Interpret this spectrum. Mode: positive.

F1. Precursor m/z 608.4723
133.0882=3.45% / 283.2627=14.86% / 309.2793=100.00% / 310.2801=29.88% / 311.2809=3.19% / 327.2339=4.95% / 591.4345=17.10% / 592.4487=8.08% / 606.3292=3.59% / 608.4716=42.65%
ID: Ion formula probably C32H66NO9+. This ion alone may not settle the call. Elutes at 7.7 min.
Annotated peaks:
- 608.4716: C32H66NO9+ (precursor)
- 592.4487: C31H62NO9+ (CH4 lost)
- 327.2339: C22H31O2+
- 309.2793: C20H37O2+
- 283.2627: C18H35O2+

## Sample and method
Source given for the study: environmental samples
Mass spectrometer: maXis
Run details: material: soil swab near human cadaver; treatment: cadaver decomposition; method: reverse phase C18, positive ESI, maXis II; setting: temperate forest facility
Study: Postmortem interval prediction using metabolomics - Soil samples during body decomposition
